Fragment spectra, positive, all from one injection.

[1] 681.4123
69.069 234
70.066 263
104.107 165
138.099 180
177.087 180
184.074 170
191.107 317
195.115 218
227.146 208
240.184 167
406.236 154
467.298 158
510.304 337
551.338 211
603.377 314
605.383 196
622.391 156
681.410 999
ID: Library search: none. Formula: undetermined. Low-mass fragments fit 104.107 C5H14NO+, 70.066 C4H8N+, 69.069 C5H9+. Commonly read as 104.107 (choline), 70.066 (proline immonium), though other structures fit. Retention time: 7.4 min.

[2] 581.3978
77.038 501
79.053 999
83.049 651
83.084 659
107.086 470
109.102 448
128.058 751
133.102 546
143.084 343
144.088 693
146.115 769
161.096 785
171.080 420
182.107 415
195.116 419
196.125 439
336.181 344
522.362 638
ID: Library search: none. Formula: undetermined. Low-mass fragments fit 133.102 C10H13+, 109.102 C8H13+, 107.086 C8H11+, 79.053 C6H7+, 77.038 C6H5+. Retention time: 7.4 min.

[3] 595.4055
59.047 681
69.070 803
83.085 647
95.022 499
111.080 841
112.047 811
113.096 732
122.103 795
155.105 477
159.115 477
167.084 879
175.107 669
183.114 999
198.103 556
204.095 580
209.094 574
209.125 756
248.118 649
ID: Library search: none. Formula: undetermined. Low-mass fragments fit 83.085 C6H11+, 69.070 C5H9+. Retention time: 7.5 min.

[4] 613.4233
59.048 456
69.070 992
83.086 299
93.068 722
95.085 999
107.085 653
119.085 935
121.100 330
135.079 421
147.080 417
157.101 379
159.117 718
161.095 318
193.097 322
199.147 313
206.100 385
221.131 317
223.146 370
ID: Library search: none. Formula: undetermined. Low-mass fragments fit 159.117 C12H15+, 157.101 C12H13+, 119.085 C9H11+, 107.085 C8H11+, 95.085 C7H11+, 83.086 C6H11+, 69.070 C5H9+, 59.048 C3H7O+. Retention time: 7.5 min.

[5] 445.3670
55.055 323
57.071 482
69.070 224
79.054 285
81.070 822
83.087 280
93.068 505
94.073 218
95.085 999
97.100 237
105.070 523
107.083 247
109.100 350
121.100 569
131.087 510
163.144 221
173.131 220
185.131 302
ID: Ion formula C29H49O3+; adduct and structure open. A better scan would help confirm this. Retention time: 7.7 min.

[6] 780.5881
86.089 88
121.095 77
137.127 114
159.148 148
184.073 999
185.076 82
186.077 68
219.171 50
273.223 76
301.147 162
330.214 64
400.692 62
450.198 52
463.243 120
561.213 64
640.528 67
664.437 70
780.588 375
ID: Best ion formula, uncertain: C45H83NO7P+. Likely class: Glycerophospholipids. Retention time: 8.0 min.
Peaks:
- m/z 184.073 C5H15NO4P+
- m/z 301.147 C21H19NO+•
- m/z 780.588 C45H83NO7P+ precursor

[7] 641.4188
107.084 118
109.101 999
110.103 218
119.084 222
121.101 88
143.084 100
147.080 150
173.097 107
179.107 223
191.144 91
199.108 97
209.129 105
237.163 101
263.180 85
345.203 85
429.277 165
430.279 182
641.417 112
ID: [M+H-H2O]+ of C42H58O6; best candidate, uncertain: Fucoxanthin, CC(=O)OC1CC(C)(C)C(=C=CC(C)=CC=CC(C)=CC=CC=C(C)C=CC=C(C)C(=O)CC23OC2(C)CC(O)CC3(C)C)C(C)(O)C1. Retention time: 8.1 min.
Structure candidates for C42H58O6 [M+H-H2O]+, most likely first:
- 0.57 Fucoxanthin, CC(=O)OC1CC(C)(C)C(=C=CC(C)=CC=CC(C)=CC=CC=C(C)C=CC=C(C)C(=O)CC23OC2(C)CC(O)CC3(C)C)C(C)(O)C1
- 0.43 something else
Peaks:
- m/z 109.101 C8H13+
- m/z 121.101 C9H13+
- m/z 147.080 C10H11O+
- m/z 173.097 C12H13O+
- m/z 179.107 C11H15O2+
- m/z 191.144 C13H19O+
- m/z 237.163 C18H21+
- m/z 263.180 C20H23+
- m/z 429.277 C30H37O2+
- m/z 641.417 C42H57O5+ precursor

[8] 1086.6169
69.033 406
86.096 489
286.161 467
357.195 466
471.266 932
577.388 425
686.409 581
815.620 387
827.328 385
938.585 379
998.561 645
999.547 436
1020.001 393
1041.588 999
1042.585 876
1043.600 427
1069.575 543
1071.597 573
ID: C51H88N7O18+; most likely C51H84N6O18 as [M+NH4]+. No structure assigned. Likely class: Peptidomimetics. A better scan would help confirm this. Retention time: 8.1 min.
Peaks:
- m/z 69.033 C4H5O+
- m/z 86.096 C5H12N+
- m/z 357.195 C24H25N2O+
- m/z 827.328 C37H53N3O18+•
- m/z 998.561 C47H80N7O16+ (loss of C4H8O2)
- m/z 999.547 C47H79N6O17+ (loss of C4H9NO)
- m/z 1042.585 C50H84N5O18+ (loss of CH4N2)
- m/z 1071.597 C50H85N7O18+•

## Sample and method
Organism: Tunicata
Acquired on: 6545 Q-TOF LC/MS
Preparation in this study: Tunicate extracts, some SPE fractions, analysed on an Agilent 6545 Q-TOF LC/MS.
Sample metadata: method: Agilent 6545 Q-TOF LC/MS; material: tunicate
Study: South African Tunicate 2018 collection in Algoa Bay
